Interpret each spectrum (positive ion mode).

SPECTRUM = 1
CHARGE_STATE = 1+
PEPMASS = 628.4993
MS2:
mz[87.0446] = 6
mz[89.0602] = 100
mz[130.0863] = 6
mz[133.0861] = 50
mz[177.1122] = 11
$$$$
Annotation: Tentatively CCCCCCCCCCCCCCOCCOCCOCCOCCOCCOCCOCCOCCOCCO or a related isomer (C32H66O10, [M+NH4]+). Class: Organooxygen compounds. Elutes at 649 s.
Fragment ions: 177.1122 = C8H17O4+; 133.0861 = C6H13O3+; 89.0602 = C4H9O2+; 87.0446 = C4H7O2+
Possible structures for C32H66O10 [M+NH4]+ (probability): CCCCCCCCCCCCCCOCCOCCOCCOCCOCCOCCOCCOCCOCCO, p=0.66; none of these, p=0.34

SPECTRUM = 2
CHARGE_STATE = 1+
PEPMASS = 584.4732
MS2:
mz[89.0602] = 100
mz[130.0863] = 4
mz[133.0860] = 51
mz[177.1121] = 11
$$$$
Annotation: Tentatively CCCCCCCCCCCCCCOCCOCCOCCOCCOCCOCCOCCOCCO or a related isomer (C30H62O9, [M+NH4]+). Elutes at 649 s.
Fragment ions: 177.1121 = C8H17O4+; 133.0860 = C6H13O3+; 89.0602 = C4H9O2+
Possible structures for C30H62O9 [M+NH4]+ (probability): CCCCCCCCCCCCCCOCCOCCOCCOCCOCCOCCOCCOCCO, p=0.60; none of these, p=0.40

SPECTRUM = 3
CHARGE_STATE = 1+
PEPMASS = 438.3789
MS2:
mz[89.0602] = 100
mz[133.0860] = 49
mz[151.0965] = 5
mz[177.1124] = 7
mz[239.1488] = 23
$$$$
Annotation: Ion C23H52NO6+, likely [M+NH4]+ of C23H48O6; structure open. Elutes at 639 s.
Fragment ions: 239.1488 = C10H23O6+; 151.0965 = C6H15O4+
Possible structures for C23H48O6 [M+NH4]+ (probability): 2-[2-[2-[2-(2-tridecoxyethoxy)ethoxy]ethoxy]ethoxy]ethanol, CCCCCCCCCCCCCOCCOCCOCCOCCOCCO, p=0.20; CCCCCCCCCCCC(C)OCCOCCOCCOCCOCCO (in silico), p=0.11; none of these, p=0.69

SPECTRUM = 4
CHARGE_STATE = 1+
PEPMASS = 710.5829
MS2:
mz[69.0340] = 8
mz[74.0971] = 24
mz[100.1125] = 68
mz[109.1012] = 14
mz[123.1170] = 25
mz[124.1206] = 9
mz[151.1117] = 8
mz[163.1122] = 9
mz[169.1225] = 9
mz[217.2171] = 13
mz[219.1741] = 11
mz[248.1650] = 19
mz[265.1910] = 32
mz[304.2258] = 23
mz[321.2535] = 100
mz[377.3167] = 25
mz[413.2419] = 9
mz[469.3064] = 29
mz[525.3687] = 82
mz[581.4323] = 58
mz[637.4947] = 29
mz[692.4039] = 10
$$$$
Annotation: Low-mass fragments fit 169.1225 C10H17O2+, 163.1122 C11H15O+, 151.1117 C10H15O+, 123.1170 C9H15+, 109.1012 C8H13+, 100.1125 C6H14N+, 69.0340 C4H5O+. Elutes at 637 s.

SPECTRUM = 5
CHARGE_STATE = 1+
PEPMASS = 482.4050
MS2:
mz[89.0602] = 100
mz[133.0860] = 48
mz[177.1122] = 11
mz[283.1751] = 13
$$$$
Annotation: Ion C25H56NO7+, likely [M+NH4]+ of C25H52O7; structure open. Elutes at 639 s.
Fragment ions: 283.1751 = C12H27O7+
Possible structures for C25H52O7 [M+NH4]+ (probability): CCCCCCCCCCCCCOCCOCCOCCOCCOCCOCCO, p=0.27; CCCCCCCCCCCC(C)OCCOCCOCCOCCOCCOCCO (in silico), p=0.08; none of these, p=0.65

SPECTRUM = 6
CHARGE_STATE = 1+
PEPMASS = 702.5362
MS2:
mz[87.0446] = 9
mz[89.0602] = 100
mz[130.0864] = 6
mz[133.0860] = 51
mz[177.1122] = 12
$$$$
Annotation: Tentatively CCCCCCCCCCCCCOCCOCCOCCOCCOCCOCCOCCOCCOCCOCCOCCO or a related isomer (C35H72O12, [M+NH4]+). Elutes at 634 s.
Fragment ions: 177.1122 = C8H17O4+; 133.0860 = C6H13O3+; 89.0602 = C4H9O2+; 87.0446 = C4H7O2+
Possible structures for C35H72O12 [M+NH4]+ (probability): CCCCCCCCCCCCCOCCOCCOCCOCCOCCOCCOCCOCCOCCOCCOCCO, p=0.59; none of these, p=0.41

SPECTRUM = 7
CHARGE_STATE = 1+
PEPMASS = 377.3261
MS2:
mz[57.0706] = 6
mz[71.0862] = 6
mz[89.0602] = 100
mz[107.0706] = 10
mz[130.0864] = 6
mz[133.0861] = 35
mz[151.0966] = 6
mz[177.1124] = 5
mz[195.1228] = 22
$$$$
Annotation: Tentatively 2-[2-[2-(2-tridecoxyethoxy)ethoxy]ethoxy]ethanol, CCCCCCCCCCCCCOCCOCCOCCOCCO or a related isomer (C21H44O5, [M+H]+). Class: Organooxygen compounds. Elutes at 641 s.
Fragment ions: 195.1228 = C8H19O5+; 151.0966 = C6H15O4+; 107.0706 = C4H11O3+; 71.0862 = C5H11+; 57.0706 = C4H9+
Possible structures for C21H44O5 [M+H]+ (probability): 2-[2-[2-(2-tridecoxyethoxy)ethoxy]ethoxy]ethanol, CCCCCCCCCCCCCOCCOCCOCCOCCO, p=0.58; none of these, p=0.42

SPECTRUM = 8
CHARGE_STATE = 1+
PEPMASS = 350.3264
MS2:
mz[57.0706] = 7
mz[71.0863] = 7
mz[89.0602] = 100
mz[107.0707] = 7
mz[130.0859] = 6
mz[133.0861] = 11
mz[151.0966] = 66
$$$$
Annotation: Tentatively 2-[2-(2-tridecoxyethoxy)ethoxy]ethanol, CCCCCCCCCCCCCOCCOCCOCCO or a related isomer (C19H40O4, [M+NH4]+). Elutes at 642 s.
Fragment ions: 151.0966 = C6H15O4+; 107.0707 = C4H11O3+; 71.0863 = C5H11+; 57.0706 = C4H9+
Possible structures for C19H40O4 [M+NH4]+ (probability): 2-[2-(2-tridecoxyethoxy)ethoxy]ethanol, CCCCCCCCCCCCCOCCOCCOCCO, p=0.56; 2-[2-[2-(11-methyldodecoxy)ethoxy]ethoxy]ethanol, CC(C)CCCCCCCCCCOCCOCCOCCO, p=0.07; none of these, p=0.37

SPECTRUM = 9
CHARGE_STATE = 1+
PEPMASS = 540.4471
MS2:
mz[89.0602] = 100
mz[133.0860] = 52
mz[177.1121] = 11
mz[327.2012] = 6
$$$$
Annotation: Tentatively CCCCCCCCCCCCCCOCCOCCOCCOCCOCCOCCOCCO or a related isomer (C28H58O8, [M+NH4]+). Elutes at 650 s.
Fragment ions: 327.2012 = C14H31O8+
Possible structures for C28H58O8 [M+NH4]+ (probability): CCCCCCCCCCCCCCOCCOCCOCCOCCOCCOCCOCCO, p=0.60; none of these, p=0.40

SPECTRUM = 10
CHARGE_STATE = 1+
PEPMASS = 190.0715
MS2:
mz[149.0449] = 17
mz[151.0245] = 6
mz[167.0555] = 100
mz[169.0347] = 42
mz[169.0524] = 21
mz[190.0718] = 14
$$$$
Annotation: Reads as siloxane background ion. Elutes at 636 s.

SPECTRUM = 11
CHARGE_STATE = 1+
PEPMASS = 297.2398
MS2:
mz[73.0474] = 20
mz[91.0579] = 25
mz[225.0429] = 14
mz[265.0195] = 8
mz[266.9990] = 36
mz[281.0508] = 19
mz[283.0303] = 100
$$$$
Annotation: Reads as siloxane background ion. Elutes at 635 s.

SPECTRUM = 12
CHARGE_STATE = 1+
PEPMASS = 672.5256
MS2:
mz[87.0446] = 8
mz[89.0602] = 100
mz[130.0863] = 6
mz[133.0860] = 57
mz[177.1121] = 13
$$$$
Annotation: Likely CCCCCCCCCCCCCCOCCOCCOCCOCCOCCOCCOCCOCCOCCOCCO or a close isomer (C34H70O11, [M+NH4]+). Class: Organooxygen compounds. Elutes at 650 s.
Fragment ions: 177.1121 = C8H17O4+; 133.0860 = C6H13O3+; 89.0602 = C4H9O2+; 87.0446 = C4H7O2+
Possible structures for C34H70O11 [M+NH4]+ (probability): CCCCCCCCCCCCCCOCCOCCOCCOCCOCCOCCOCCOCCOCCOCCO, p=0.73; none of these, p=0.27

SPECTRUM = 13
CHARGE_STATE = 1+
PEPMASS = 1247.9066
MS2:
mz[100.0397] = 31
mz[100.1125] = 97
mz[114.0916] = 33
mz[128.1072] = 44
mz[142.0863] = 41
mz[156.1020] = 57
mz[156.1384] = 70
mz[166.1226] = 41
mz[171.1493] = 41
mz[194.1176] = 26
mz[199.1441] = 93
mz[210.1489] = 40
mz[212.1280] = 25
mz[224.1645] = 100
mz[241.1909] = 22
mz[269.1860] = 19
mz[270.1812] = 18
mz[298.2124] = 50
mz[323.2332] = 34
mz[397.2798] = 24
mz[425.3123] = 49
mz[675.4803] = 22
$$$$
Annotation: Ion C64H119N12O12+, likely [M+NH4]+ of C64H115N11O12; structure open. Elutes at 644 s.
Fragment ions: 323.2332 = C18H31N2O3+; 298.2124 = C15H28N3O3+; 270.1812 = C13H24N3O3+; 269.1860 = C14H25N2O3+; 241.1909 = C13H25N2O2+; 224.1645 = C13H22NO2+; 212.1280 = C11H18NO3+; 210.1489 = C12H20NO2+; 199.1441 = C10H19N2O2+; 194.1176 = C11H16NO2+; 171.1493 = C9H19N2O+; 166.1226 = C10H16NO+; 156.1384 = C9H18NO+; 156.1020 = C8H14NO2+; 142.0863 = C7H12NO2+; 128.1072 = C7H14NO+; 114.0916 = C6H12NO+; 100.1125 = C6H14N+; 100.0397 = C4H6NO2+
Possible structures for C64H115N11O12 [M+NH4]+ (probability): CC=CCC(C)C(O)C1C(=O)NC(CC)C(=O)N(C)CC(=O)N(C)C(CC(C)C)C(=O)NC(C(C)C)C(=O)N(C)C(CC(C)C)C(=O)NC(C(C)C)C(=O)NC(C)C(=O)N(C)C(CC(C)C)C(=O)N(C)C(CC(C)C)C(=O)N(C)C(C(C)C)C(=O)N1C, p=0.19; CC=CCC(C)C(O)C1C(=O)NC(CCC)C(=O)N(C)CC(=O)N(C)C(CC(C)C)C(=O)NC(CC(C)C)C(=O)N(C)C(CC(C)C)C(=O)NC(C)C(=O)NC(C)C(=O)N(C)C(CC(C)C)C(=O)N(C)C(CC(C)C)C(=O)N(C)C(C(C)C)C(=O)N1C, p=0.03; none of these, p=0.78

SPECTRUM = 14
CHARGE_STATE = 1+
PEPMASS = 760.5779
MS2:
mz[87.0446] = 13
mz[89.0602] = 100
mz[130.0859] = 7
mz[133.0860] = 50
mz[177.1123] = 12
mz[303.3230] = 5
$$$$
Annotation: Tentatively CCCCCCCCCCCCCCOCCOCCOCCOCCOCCOCCOCCOCCOCCOCCOCCOCCO or a related isomer (C38H78O13, [M+NH4]+). Class: Organooxygen compounds. Elutes at 648 s.
Fragment ions: 177.1123 = C8H17O4+; 133.0860 = C6H13O3+; 89.0602 = C4H9O2+; 87.0446 = C4H7O2+
Possible structures for C38H78O13 [M+NH4]+ (probability): CCCCCCCCCCCCCCOCCOCCOCCOCCOCCOCCOCCOCCOCCOCCOCCOCCO, p=0.63; none of these, p=0.37

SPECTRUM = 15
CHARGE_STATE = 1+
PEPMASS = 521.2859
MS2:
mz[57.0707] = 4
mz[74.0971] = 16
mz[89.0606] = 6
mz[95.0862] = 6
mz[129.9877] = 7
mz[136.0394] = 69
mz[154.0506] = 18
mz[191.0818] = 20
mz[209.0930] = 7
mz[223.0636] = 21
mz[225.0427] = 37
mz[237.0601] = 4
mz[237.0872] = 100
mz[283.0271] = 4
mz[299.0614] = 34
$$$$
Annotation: Tentatively CCCCCCC1C(=O)OC(C)C(NC(=O)c2cccc(N)c2O)C(=O)OC(C)C1OC(=O)CC(C)C or a related isomer (C27H40N2O8, [M+H]+). Elutes at 643 s.
Fragment ions: 237.0872 = C11H13N2O4+; 237.0601 = C8H13O8+; 225.0427 = C13H7NO3+•; 223.0636 = C14H9NO2+•; 209.0930 = C10H13N2O3+; 191.0818 = C10H11N2O2+; 154.0506 = C7H8NO3+; 136.0394 = C7H6NO2+; 95.0862 = C7H11+; 74.0971 = C4H12N+; 57.0707 = C4H9+
Possible structures for C27H40N2O8 [M+H]+ (probability): CCCCCCC1C(=O)OC(C)C(NC(=O)c2cccc(N)c2O)C(=O)OC(C)C1OC(=O)CC(C)C, p=0.16; Deformylated antimycin A1a, CCCCCCC1C(=O)OC(C)C(NC(=O)c2cccc(N)c2O)C(=O)OC(C)C1OC(=O)C(C)CC, p=0.05; none of these, p=0.79

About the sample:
MS platform: Q Exactive HF
Preparation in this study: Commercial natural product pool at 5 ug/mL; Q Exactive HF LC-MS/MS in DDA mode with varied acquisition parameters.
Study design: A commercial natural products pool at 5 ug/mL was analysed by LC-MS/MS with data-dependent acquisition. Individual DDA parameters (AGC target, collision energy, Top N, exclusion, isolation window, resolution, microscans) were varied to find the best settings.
Sample metadata: dose: 5 ug/mL; material: commercial natural products pool; method: DDA, AGC target 5E5
Study: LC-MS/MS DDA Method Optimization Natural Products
Keywords: Natural compounds, Parameters, DDA
